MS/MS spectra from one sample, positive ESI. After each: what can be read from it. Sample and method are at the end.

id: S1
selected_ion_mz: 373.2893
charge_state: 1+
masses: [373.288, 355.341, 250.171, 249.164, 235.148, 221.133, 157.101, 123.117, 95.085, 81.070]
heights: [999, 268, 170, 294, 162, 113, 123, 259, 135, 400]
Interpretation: Small ions: 157.101 C12H13+, 123.117 C9H15+, 95.085 C7H11+, 81.070 C6H9+. Eluted at 409 s.

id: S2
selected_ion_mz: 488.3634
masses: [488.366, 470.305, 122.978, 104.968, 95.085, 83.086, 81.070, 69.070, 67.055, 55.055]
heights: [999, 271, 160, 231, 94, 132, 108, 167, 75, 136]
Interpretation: Small ions: 95.085 C7H11+, 83.086 C6H11+, 81.070 C6H9+, 69.070 C5H9+, 67.055 C5H7+, 55.055 C4H7+. Eluted at 434 s.

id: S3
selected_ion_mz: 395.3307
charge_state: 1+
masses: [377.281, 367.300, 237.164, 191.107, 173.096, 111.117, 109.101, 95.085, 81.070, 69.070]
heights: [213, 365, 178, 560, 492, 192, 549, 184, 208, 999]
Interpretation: Best ion formula, uncertain: C28H43O+. Eluted at 442 s.
Peak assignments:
69.070 C5H9+
81.070 C6H9+
95.085 C7H11+
109.101 C8H13+
111.117 C8H15+
173.096 C12H13O+
237.164 C18H21+ (loss of C10H22O)
367.300 C26H39O+ (loss of C2H4)

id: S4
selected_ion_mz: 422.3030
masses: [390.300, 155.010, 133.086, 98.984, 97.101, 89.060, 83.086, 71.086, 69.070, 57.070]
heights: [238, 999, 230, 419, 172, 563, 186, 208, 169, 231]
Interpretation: Best ion formula, uncertain: C21H45NO5P+. Eluted at 446 s.
Peak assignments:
57.070 C4H9+
69.070 C5H9+
71.086 C5H11+
83.086 C6H11+
97.101 C7H13+
98.984 H4O4P+
155.010 C3H8O5P+

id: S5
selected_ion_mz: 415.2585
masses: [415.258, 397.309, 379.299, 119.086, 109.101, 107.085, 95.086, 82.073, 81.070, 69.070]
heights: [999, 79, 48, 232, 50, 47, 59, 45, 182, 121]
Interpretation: Small ions: 119.086 C9H11+, 109.101 C8H13+, 107.085 C8H11+, 95.086 C7H11+, 81.070 C6H9+, 69.070 C5H9+. Formula candidates: C24H35N2O4+ (score 0.27, explains 77%). Eluted at 451 s.

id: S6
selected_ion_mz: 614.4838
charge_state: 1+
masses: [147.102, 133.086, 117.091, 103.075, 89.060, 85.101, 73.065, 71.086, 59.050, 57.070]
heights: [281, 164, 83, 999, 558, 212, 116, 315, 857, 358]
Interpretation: [M+NH4]+ of C31H64O10; a weak lead is CCCCCCCCCCCCOCCOCCOCCOCCOCCOCCOCCOCCOCCOC or something close to it. Class: Organooxygen compounds. Eluted at 457 s.
Peak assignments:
57.070 C4H9+
59.050 C3H7O+
71.086 C5H11+
73.065 C4H9O+
85.101 C6H13+
89.060 C4H9O2+
103.075 C5H11O2+
117.091 C6H13O2+
133.086 C6H13O3+
147.102 C7H15O3+
Ranked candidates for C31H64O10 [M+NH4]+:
CCCCCCCCCCCCOCCOCCOCCOCCOCCOCCOCCOCCOCCOC (0.53)
something else (0.47)

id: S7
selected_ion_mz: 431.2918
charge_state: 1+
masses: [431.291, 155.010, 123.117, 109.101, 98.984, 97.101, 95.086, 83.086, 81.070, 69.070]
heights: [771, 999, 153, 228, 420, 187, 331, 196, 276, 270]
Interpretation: Best ion formula, uncertain: C28H40NaO2+. Another ion of the same compound would help confirm this. Eluted at 466 s.
Peak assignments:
69.070 C5H9+
81.070 C6H9+
83.086 C6H11+
95.086 C7H11+
97.101 C7H13+
109.101 C8H13+
123.117 C9H15+
431.291 precursor

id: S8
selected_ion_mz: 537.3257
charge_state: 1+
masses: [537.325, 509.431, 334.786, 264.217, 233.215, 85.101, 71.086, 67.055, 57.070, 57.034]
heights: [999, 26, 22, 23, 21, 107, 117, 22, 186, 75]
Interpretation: Small ions: 85.101 C6H13+, 71.086 C5H11+, 67.055 C5H7+, 57.070 C4H9+, 57.034 C3H5O+. Eluted at 472 s.

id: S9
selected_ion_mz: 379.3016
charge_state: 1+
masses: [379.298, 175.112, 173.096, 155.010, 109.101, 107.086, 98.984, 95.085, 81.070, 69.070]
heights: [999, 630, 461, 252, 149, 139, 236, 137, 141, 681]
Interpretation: Small ions: 109.101 C8H13+, 107.086 C8H11+, 95.085 C7H11+, 81.070 C6H9+, 69.070 C5H9+. Eluted at 480 s.

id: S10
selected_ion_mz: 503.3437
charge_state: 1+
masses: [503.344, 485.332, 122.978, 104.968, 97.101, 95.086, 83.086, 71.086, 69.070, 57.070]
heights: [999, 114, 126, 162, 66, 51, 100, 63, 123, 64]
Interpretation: Neutral losses: H2O to 485.332. Small ions: 97.101 C7H13+, 95.086 C7H11+, 83.086 C6H11+, 71.086 C5H11+, 69.070 C5H9+. Eluted at 483 s.

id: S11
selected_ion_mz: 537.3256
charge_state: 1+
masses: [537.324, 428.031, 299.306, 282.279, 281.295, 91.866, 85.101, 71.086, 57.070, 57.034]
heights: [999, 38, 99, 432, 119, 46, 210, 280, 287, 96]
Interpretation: Small ions: 85.101 C6H13+, 71.086 C5H11+, 57.070 C4H9+, 57.034 C3H5O+. Eluted at 497 s.

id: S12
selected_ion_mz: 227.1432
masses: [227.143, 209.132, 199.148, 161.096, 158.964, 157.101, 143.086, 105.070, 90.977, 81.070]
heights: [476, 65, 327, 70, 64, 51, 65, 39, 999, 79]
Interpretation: The ion is C16H19O+. Some main peaks are unassigned, so the spectrum may be mixed. Eluted at 510 s.

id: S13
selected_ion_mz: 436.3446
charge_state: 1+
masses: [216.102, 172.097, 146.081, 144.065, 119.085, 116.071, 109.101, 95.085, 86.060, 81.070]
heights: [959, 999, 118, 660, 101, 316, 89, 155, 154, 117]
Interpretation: Small ions: 172.097 C8H14NO3+, 146.081 C6H12NO3+, 144.065 C6H10NO3+, 119.085 C9H11+, 116.071 C5H10NO2+, 109.101 C8H13+, 95.085 C7H11+, 86.060 C4H8NO+, 81.070 C6H9+. Formula candidates: C23H50NO4S+ (score 0.09, explains 86%). Eluted at 512 s.

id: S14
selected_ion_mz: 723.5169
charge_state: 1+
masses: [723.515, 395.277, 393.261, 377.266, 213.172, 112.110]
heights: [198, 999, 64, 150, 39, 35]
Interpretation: Best ion formula, uncertain: C43H72NaO7+. Eluted at 513 s.
Peak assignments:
377.266 C21H38NaO4+
393.261 C21H38NaO5+
395.277 C21H40NaO5+
723.515 precursor

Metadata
Source given for the study: environmental samples
Instrument: Q Exactive
This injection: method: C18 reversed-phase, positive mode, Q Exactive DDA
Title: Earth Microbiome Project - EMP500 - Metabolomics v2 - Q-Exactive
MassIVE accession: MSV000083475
